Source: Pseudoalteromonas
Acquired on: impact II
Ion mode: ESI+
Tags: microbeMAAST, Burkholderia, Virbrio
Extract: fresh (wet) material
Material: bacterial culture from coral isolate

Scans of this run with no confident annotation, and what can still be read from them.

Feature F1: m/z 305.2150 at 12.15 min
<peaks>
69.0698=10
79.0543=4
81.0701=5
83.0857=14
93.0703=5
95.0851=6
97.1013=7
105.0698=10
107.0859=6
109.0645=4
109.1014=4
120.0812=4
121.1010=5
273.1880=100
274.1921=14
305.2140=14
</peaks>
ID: Ranked ion formulas (unconfirmed): C16H33O3S+ (score 0.41, explains 87%). Neutral losses: CH4O to 273.1880. Fragments with one fitting formula: 105.0698 C8H9+, 97.1013 C7H13+, 95.0851 C7H11+, 93.0703 C7H9+, 83.0857 C6H11+, 81.0701 C6H9+, 69.0698 C5H9+.

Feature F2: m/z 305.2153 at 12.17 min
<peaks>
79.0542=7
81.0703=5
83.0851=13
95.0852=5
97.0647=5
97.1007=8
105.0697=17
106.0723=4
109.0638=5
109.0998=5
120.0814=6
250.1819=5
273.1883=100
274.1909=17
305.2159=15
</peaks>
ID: Neutral losses: CH4O to 273.1883. Fragments with one fitting formula: 105.0697 C8H9+, 97.1007 C7H13+, 97.0647 C6H9O+, 95.0852 C7H11+, 83.0851 C6H11+, 79.0542 C6H7+.

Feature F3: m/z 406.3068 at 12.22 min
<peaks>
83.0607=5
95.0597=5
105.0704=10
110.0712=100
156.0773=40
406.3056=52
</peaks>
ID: C23H40N3O3+; most likely C23H39N3O3 as [M+H]+. No structure assigned. Class: Carboxylic acids and derivatives.
Peaks: m/z 83.0607 C4H7N2+ | m/z 95.0597 C5H7N2+ | m/z 105.0704 C8H9+ | m/z 110.0712 C5H8N3+ | m/z 156.0773 C6H10N3O2+ | m/z 406.3056 precursor

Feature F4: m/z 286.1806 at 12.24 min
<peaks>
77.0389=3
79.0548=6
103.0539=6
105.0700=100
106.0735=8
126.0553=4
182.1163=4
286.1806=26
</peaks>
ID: Tentative composition C18H24NO2+.
Peaks: m/z 79.0548 C6H7+ | m/z 103.0539 C8H7+ | m/z 105.0700 C8H9+ | m/z 286.1806 precursor

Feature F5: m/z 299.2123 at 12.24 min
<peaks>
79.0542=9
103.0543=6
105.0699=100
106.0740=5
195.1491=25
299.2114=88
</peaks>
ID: Ranked ion formulas (unconfirmed): C19H27N2O+ (score 0.35, explains 90%). Fragments with one fitting formula: 105.0699 C8H9+, 103.0543 C8H7+, 79.0542 C6H7+.

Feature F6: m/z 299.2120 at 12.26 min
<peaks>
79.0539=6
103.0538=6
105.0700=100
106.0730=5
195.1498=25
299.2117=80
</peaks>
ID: Ranked ion formulas (unconfirmed): C19H27N2O+ (score 0.60, explains 90%). The first would be C19H26N2O as [M+H]+. Under C19H27N2O+: main product ions: 195.1498 C11H19N2O+, 105.0700 C8H9+, 103.0538 C8H7+, 79.0539 C6H7+.

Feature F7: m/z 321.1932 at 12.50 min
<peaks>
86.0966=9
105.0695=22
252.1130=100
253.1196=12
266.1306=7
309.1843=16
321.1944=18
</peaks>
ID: Fragments with one fitting formula: 105.0695 C8H9+, 86.0966 C5H12N+.

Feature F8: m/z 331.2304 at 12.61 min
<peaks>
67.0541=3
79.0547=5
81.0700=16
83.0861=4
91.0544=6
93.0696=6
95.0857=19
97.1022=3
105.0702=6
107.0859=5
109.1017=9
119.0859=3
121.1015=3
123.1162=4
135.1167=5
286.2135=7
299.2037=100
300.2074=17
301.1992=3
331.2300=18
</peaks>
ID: Ranked ion formulas (unconfirmed): C18H35O3S+ (score 0.74, explains 81%). Under C18H35O3S+: assigned ions: 299.2037 C17H31O2S+, 135.1167 C10H15+, 109.1017 C8H13+, 107.0859 C8H11+, 105.0702 C8H9+, 95.0857 C7H11+, 93.0696 C7H9+, 91.0544 C7H7+, 83.0861 C6H11+, 81.0700 C6H9+, 79.0547 C6H7+. Neutral losses: CH4O to 299.2037.

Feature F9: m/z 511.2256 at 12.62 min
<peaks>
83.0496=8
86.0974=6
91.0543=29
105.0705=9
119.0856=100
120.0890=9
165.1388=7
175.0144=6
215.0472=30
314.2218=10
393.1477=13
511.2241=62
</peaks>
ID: Tentative composition C29H36O6P+. A better scan would help confirm this.
Peaks: m/z 83.0496 C5H7O+ | m/z 91.0543 C7H7+ | m/z 105.0705 C8H9+ | m/z 119.0856 C9H11+ | m/z 175.0144 C6H8O4P+ | m/z 215.0472 C9H12O4P+ | m/z 393.1477 C27H21O3+ | m/z 511.2241 precursor

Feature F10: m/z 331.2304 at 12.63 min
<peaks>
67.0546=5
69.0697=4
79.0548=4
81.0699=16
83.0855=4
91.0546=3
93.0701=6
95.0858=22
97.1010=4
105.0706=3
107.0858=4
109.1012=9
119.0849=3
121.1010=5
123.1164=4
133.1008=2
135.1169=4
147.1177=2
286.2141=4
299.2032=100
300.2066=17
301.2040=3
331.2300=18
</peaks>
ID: Ranked ion formulas (unconfirmed): C18H35O3S+ (score 0.14, explains 83%). Neutral losses: CH4O to 299.2032. Fragments with one fitting formula: 109.1012 C8H13+, 95.0858 C7H11+, 93.0701 C7H9+, 81.0699 C6H9+, 67.0546 C5H7+.

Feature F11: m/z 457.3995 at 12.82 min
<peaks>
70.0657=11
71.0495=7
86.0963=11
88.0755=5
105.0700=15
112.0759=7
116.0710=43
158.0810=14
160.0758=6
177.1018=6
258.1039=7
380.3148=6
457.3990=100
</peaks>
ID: Ranked ion formulas (unconfirmed): C26H53N2O4+ (score 0.72, explains 93%). The first would be C26H52N2O4 as [M+H]+. Under C26H53N2O4+: peaks explained: 380.3148 C23H42NO3+, 177.1018 C10H13N2O+, 160.0758 C10H10NO+, 158.0810 C7H12NO3+, 116.0710 C5H10NO2+, 112.0759 C6H10NO+, 105.0700 C8H9+, 88.0755 C4H10NO+, 86.0963 C5H12N+, 71.0495 C4H7O+, 70.0657 C4H8N+.

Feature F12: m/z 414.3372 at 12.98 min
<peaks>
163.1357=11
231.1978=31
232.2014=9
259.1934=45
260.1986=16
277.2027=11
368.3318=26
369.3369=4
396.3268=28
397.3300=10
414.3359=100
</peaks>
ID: Ranked ion formulas (unconfirmed): C27H44NO2+ (score 0.85, explains 76%). The first would be C27H43NO2 as [M+H]+. Under C27H44NO2+: assigned ions: 396.3268 C27H42NO+, 368.3318 C26H42N+. Neutral losses: H2O to 396.3268, CH2O2 to 368.3318.

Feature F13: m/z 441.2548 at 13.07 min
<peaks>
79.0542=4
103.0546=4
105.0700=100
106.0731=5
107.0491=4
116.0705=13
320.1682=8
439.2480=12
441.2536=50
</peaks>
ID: Ranked ion formulas (unconfirmed): C26H34FN2O3+ (score 0.09, explains 88%). Fragments with one fitting formula: 116.0705 C5H10NO2+, 105.0700 C8H9+.

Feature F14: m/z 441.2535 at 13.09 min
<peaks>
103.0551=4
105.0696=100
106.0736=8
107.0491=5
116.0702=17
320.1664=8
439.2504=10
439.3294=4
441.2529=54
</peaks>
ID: Ranked ion formulas (unconfirmed): C26H34FN2O3+ (score 0.19, explains 82%). Fragments with one fitting formula: 116.0702 C5H10NO2+, 107.0491 C7H7O+, 105.0696 C8H9+.

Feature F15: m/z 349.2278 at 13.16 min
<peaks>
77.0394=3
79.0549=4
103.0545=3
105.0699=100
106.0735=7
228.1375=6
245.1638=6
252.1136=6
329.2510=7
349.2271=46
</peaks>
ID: Ranked ion formulas (unconfirmed): C23H29N2O+ (score 0.54, explains 67%). The first would be C23H28N2O as [M+H]+. Under C23H29N2O+: assigned ions: 245.1638 C15H21N2O+, 228.1375 C15H18NO+, 105.0699 C8H9+.

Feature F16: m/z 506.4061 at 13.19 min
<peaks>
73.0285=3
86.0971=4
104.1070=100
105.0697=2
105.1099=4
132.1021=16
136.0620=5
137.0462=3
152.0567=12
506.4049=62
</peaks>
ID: Tentative composition C28H52N5O3+. Another ion of the same compound would help confirm this.
Peaks: m/z 86.0971 C5H12N+ | m/z 104.1070 C5H14NO+ | m/z 132.1021 C6H14NO2+ | m/z 136.0620 C5H6N5+ | m/z 152.0567 C5H6N5O+ | m/z 506.4049 precursor
